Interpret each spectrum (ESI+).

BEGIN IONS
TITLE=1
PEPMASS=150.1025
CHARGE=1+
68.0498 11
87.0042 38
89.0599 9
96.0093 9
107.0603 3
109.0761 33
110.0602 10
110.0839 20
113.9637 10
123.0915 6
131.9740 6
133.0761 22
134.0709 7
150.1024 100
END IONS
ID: The ion is C8H12N3+. Eluted at 5.7 min.

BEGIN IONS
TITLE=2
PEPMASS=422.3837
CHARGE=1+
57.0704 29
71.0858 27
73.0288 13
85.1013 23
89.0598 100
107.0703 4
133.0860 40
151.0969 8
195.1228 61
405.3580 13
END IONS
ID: Likely 2-[2-[2-(2-pentadecoxyethoxy)ethoxy]ethoxy]ethanol, CCCCCCCCCCCCCCCOCCOCCOCCOCCO or a close isomer (C23H48O5, [M+NH4]+). Likely class: Organooxygen compounds. Eluted at 5.7 min.
Chance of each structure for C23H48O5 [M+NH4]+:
- 2-[2-[2-(2-pentadecoxyethoxy)ethoxy]ethoxy]ethanol, CCCCCCCCCCCCCCCOCCOCCOCCOCCO (70%)
- none of these (30%)

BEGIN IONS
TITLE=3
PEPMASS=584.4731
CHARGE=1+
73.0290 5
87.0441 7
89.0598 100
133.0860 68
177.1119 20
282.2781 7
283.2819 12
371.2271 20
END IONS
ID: Tentatively CCCCCCCCCCCCCCOCCOCCOCCOCCOCCOCCOCCOCCO or a related isomer (C30H62O9, [M+NH4]+). Likely class: Organooxygen compounds. Eluted at 5.3 min.
Chance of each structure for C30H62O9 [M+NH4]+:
- CCCCCCCCCCCCCCOCCOCCOCCOCCOCCOCCOCCOCCO (58%)
- none of these (42%)

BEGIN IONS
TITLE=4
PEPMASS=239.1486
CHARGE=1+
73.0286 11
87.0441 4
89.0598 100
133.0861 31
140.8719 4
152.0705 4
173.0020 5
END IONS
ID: Likely pentaethylene glycol, OCCOCCOCCOCCOCCO (C10H22O6, [M+H]+). Likely class: Organooxygen compounds. Eluted at 5.6 min.
Chance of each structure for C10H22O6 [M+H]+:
- pentaethylene glycol, OCCOCCOCCOCCOCCO (89%)
- none of these (11%)

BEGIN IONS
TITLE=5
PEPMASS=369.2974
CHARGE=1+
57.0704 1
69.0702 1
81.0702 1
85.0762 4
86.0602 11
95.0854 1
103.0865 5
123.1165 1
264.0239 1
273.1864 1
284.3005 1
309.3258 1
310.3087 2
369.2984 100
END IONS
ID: Small ions: 103.0865 C4H11N2O+, 95.0854 C7H11+, 86.0602 C4H8NO+, 85.0762 C4H9N2+, 69.0702 C5H9+, 57.0704 C4H9+. Eluted at 5.4 min.

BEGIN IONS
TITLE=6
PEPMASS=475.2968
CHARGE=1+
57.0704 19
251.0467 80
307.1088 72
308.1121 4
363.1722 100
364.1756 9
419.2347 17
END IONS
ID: C28H44O4P+; most likely C28H43O4P as [M+H]+. No structure assigned. Likely class: Organic phosphoric acids and derivatives. Eluted at 5.5 min.
Chance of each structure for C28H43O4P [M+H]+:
- bis(2,4-ditert-butylphenyl) hydrogen phosphate, CC(C)(C)c1ccc(OP(=O)(O)Oc2ccc(C(C)(C)C)cc2C(C)(C)C)c(C(C)(C)C)c1 (30%)
- bis(2,6-ditert-butylphenyl) hydrogen phosphate, CC(C)(C)c1cccc(C(C)(C)C)c1OP(=O)(O)Oc1c(C(C)(C)C)cccc1C(C)(C)C (7%)
- CC(C)(C)CC(C)(C)c1ccc(OP(=O)(O)Oc2ccc(C(C)(C)CC(C)(C)C)cc2)cc1 (4%)
- bis(3,5-ditert-butylphenyl) hydrogen phosphate, CC(C)(C)c1cc(OP(=O)(O)Oc2cc(C(C)(C)C)cc(C(C)(C)C)c2)cc(C(C)(C)C)c1 (3%)
- none of these (56%)

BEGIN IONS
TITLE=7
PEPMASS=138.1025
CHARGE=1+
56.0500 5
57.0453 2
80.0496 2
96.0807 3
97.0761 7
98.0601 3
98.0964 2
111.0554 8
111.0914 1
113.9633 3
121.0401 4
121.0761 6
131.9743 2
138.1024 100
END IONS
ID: The ion is C7H12N3+. Eluted at 5.7 min.

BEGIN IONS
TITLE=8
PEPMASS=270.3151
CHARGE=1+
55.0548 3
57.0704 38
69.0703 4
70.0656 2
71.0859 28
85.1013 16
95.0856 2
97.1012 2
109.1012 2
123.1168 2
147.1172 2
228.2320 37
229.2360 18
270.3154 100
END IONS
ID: The ion is C18H40N+. This scan alone may not settle the call. Eluted at 5.4 min.

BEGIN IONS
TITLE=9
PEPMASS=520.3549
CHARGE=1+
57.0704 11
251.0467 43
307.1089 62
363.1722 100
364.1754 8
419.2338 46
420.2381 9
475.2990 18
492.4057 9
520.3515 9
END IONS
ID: Tentatively bis(2,4-ditert-butylphenyl) ethyl phosphate, CCOP(=O)(Oc1ccc(C(C)(C)C)cc1C(C)(C)C)Oc1ccc(C(C)(C)C)cc1C(C)(C)C (C30H47O4P, [M+NH4]+). Eluted at 5.5 min.
Chance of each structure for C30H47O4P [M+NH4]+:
- bis(2,4-ditert-butylphenyl) ethyl phosphate, CCOP(=O)(Oc1ccc(C(C)(C)C)cc1C(C)(C)C)Oc1ccc(C(C)(C)C)cc1C(C)(C)C (66%)
- none of these (34%)

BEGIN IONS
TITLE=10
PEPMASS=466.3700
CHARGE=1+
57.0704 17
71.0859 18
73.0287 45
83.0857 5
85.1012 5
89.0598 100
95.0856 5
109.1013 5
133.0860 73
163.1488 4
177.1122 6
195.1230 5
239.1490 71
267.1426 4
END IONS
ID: Small ions: 89.0598 C4H9O2+, 73.0287 C3H5O2+, 71.0859 C5H11+, 57.0704 C4H9+. Eluted at 5.5 min.

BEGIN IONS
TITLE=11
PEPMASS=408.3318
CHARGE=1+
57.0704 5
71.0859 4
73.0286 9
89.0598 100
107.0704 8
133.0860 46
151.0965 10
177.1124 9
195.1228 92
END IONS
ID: Tentatively 2-[2-[2-(2-dodecoxyethoxy)ethoxy]ethoxy]ethyl formate, CCCCCCCCCCCCOCCOCCOCCOCCOC=O or a related isomer (C21H42O6, [M+NH4]+). Likely class: Carboxylic acids and derivatives. Eluted at 5.4 min.
Chance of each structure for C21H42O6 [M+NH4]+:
- 2-[2-[2-(2-dodecoxyethoxy)ethoxy]ethoxy]ethyl formate, CCCCCCCCCCCCOCCOCCOCCOCCOC=O (69%)
- none of these (31%)

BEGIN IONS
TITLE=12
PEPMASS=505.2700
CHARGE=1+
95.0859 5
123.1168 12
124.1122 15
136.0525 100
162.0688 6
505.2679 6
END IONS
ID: Ranked ion formulas (unconfirmed): C30H37N2O5+, score 0.38. Small ions: 124.1122 C8H14N+, 123.1168 C9H15+, 95.0859 C7H11+. Eluted at 5.3 min.

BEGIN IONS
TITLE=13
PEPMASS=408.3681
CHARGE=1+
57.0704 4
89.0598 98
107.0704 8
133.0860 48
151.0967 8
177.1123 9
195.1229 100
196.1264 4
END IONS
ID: Tentatively 2-[2-[2-(2-tetradecoxyethoxy)ethoxy]ethoxy]ethanol, CCCCCCCCCCCCCCOCCOCCOCCOCCO or a related isomer (C22H46O5, [M+NH4]+). Likely class: Organooxygen compounds. Eluted at 5.4 min.
Chance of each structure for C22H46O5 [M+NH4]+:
- 2-[2-[2-(2-tetradecoxyethoxy)ethoxy]ethoxy]ethanol, CCCCCCCCCCCCCCOCCOCCOCCOCCO (64%)
- none of these (36%)

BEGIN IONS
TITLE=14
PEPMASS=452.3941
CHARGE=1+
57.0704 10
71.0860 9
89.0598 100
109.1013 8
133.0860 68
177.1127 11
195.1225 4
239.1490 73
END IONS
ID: Likely CCCCCCCCCCCCCCOCCOCCOCCOCCOCCO or a close isomer (C24H50O6, [M+NH4]+). Likely class: Organooxygen compounds. Eluted at 5.4 min.
Chance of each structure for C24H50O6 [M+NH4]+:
- CCCCCCCCCCCCCCOCCOCCOCCOCCOCCO (74%)
- none of these (26%)

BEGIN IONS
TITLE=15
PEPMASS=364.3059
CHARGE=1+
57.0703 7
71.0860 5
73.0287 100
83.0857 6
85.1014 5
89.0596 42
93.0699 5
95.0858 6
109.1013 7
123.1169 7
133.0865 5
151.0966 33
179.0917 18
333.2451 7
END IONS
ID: Tentatively 2-[2-(2-dodecoxyethoxy)ethoxy]ethyl formate, CCCCCCCCCCCCOCCOCCOCCOC=O or a related isomer (C19H38O5, [M+NH4]+). Likely class: Carboxylic acids and derivatives. Eluted at 5.4 min.
Chance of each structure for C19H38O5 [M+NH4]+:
- 2-[2-(2-dodecoxyethoxy)ethoxy]ethyl formate, CCCCCCCCCCCCOCCOCCOCCOC=O (70%)
- none of these (30%)

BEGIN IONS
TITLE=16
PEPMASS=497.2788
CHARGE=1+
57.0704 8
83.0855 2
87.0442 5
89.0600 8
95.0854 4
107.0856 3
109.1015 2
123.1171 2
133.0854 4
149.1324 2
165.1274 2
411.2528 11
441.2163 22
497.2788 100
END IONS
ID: Tentative composition C24H41N4O5S+. This scan alone may not settle the call. Eluted at 5.5 min.
Chance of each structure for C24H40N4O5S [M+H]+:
- Cc1c(C)c(S(=O)(=O)NC(N)=NCCCC(N)C(=O)OC(C)(C)C)c(C)c2c1OC(C)(C)CC2 (36%)
- none of these (64%)

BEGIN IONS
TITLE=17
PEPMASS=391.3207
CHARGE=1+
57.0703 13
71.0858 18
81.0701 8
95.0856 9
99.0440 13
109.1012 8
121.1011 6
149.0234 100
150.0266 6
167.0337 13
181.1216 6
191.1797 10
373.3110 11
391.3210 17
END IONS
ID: The ion is C25H43O3+. Eluted at 5.5 min.

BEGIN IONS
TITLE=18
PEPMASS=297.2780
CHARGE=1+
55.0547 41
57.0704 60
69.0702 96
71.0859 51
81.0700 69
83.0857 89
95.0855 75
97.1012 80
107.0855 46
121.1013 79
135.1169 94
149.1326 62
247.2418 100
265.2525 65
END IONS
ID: Tentatively the lipid FA 18:1 methyl ester (C19H36O2, [M+H]+). Eluted at 5.4 min.

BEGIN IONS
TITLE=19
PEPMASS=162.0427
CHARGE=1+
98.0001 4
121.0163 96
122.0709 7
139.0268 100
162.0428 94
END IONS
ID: Reads as calcium adduct ion (CaC2H10N4O2+). Eluted at 5.5 min.

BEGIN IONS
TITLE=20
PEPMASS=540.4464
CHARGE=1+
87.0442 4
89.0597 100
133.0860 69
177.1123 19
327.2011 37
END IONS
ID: Tentatively CCCCCCCCCCCCCCOCCOCCOCCOCCOCCOCCOCCO or a related isomer (C28H58O8, [M+NH4]+). Likely class: Organooxygen compounds. Eluted at 5.4 min.
Chance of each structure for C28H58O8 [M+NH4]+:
- CCCCCCCCCCCCCCOCCOCCOCCOCCOCCOCCOCCO (61%)
- none of these (39%)

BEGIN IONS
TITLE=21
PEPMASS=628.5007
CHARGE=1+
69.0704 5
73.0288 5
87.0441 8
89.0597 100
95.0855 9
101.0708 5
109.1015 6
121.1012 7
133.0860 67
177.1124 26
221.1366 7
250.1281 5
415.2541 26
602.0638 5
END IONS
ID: Tentatively CCCCCCCCCCCCCCOCCOCCOCCOCCOCCOCCOCCOCCOCCO or a related isomer (C32H66O10, [M+NH4]+). Likely class: Organooxygen compounds. Eluted at 5.3 min.
Chance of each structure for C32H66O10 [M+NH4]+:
- CCCCCCCCCCCCCCOCCOCCOCCOCCOCCOCCOCCOCCOCCO (64%)
- none of these (36%)

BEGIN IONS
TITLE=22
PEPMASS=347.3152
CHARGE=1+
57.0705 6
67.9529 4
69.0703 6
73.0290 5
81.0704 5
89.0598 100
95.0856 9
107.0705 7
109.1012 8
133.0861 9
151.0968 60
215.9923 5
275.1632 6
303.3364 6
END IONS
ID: Likely 2-[2-(2-tetradecoxyethoxy)ethoxy]ethanol, CCCCCCCCCCCCCCOCCOCCOCCO or a close isomer (C20H42O4, [M+H]+). Likely class: Organooxygen compounds. Eluted at 5.4 min.
Chance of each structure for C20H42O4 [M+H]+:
- 2-[2-(2-tetradecoxyethoxy)ethoxy]ethanol, CCCCCCCCCCCCCCOCCOCCOCCO (72%)
- none of these (28%)

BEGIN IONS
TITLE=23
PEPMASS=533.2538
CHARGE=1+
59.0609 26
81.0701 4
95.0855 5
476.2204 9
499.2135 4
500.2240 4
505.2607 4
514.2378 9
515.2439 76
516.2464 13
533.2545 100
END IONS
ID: Tentative composition C33H33N4O3+. Eluted at 5.6 min.

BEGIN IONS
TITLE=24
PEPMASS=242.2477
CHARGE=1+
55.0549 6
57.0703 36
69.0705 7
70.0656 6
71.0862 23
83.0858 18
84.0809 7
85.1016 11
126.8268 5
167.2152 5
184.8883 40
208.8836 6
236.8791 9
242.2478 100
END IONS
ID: C15H32NO+; most likely C15H31NO as [M+H]+. No structure assigned. This scan alone may not settle the call. Eluted at 5.6 min.
Chance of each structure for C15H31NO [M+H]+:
- N-pentadecylidenehydroxylamine, CCCCCCCCCCCCCCC=NO (7%)
- N-tetradecylmethanimine oxide, C=[N+]([O-])CCCCCCCCCCCCCC (3%)
- none of these (90%)

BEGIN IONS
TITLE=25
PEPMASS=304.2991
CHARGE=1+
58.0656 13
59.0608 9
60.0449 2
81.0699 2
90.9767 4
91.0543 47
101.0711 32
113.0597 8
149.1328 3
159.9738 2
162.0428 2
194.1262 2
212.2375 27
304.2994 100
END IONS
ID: Likely Benzododecinium, CCCCCCCCCCCC[N+](C)(C)Cc1ccccc1 or a close isomer (C21H38N, [M]+). Likely class: Benzene and substituted derivatives. Eluted at 5.4 min.
Chance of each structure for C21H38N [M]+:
- Benzododecinium, CCCCCCCCCCCC[N+](C)(C)Cc1ccccc1 (73%)
- none of these (27%)

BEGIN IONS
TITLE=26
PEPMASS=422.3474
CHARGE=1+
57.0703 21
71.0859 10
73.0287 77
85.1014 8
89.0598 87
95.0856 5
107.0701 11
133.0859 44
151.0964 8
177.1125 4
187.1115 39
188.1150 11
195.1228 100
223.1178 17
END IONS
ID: C22H48NO6+; most likely C22H44O6 as [M+NH4]+. No structure assigned. Eluted at 5.5 min.

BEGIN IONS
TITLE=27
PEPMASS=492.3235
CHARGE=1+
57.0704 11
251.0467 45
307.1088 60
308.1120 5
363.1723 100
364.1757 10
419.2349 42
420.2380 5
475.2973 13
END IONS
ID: Tentatively bis(2,4-ditert-butylphenyl) hydrogen phosphate, CC(C)(C)c1ccc(OP(=O)(O)Oc2ccc(C(C)(C)C)cc2C(C)(C)C)c(C(C)(C)C)c1 (C28H43O4P, [M+NH4]+). Likely class: Organic phosphoric acids and derivatives. Eluted at 5.5 min.
Chance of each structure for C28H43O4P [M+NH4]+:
- bis(2,4-ditert-butylphenyl) hydrogen phosphate, CC(C)(C)c1ccc(OP(=O)(O)Oc2ccc(C(C)(C)C)cc2C(C)(C)C)c(C(C)(C)C)c1 (64%)
- bis(2,6-ditert-butylphenyl) hydrogen phosphate, CC(C)(C)c1cccc(C(C)(C)C)c1OP(=O)(O)Oc1c(C(C)(C)C)cccc1C(C)(C)C (4%)
- bis(3,5-ditert-butylphenyl) hydrogen phosphate, CC(C)(C)c1cc(OP(=O)(O)Oc2cc(C(C)(C)C)cc(C(C)(C)C)c2)cc(C(C)(C)C)c1 (3%)
- none of these (29%)

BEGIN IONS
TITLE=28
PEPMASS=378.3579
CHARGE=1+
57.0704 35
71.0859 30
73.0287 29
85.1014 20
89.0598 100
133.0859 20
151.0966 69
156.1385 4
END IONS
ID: Likely 2-[2-(2-pentadecoxyethoxy)ethoxy]ethanol, CCCCCCCCCCCCCCCOCCOCCOCCO or a close isomer (C21H44O4, [M+NH4]+). Likely class: Organooxygen compounds. Eluted at 5.7 min.
Chance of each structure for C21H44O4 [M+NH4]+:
- 2-[2-(2-pentadecoxyethoxy)ethoxy]ethanol, CCCCCCCCCCCCCCCOCCOCCOCCO (70%)
- none of these (30%)

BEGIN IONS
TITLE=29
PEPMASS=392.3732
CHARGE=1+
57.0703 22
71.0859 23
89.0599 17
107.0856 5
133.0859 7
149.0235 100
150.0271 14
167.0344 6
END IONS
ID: C22H50NO4+; most likely C22H46O4 as [M+NH4]+. No structure assigned. Eluted at 5.4 min.

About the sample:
Source given for the study: environmental samples
MS platform: Q Exactive
Preparation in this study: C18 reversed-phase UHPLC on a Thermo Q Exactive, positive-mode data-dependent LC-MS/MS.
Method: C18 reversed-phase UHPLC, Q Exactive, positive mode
Title: EMP 500 Metabolomics
Keywords: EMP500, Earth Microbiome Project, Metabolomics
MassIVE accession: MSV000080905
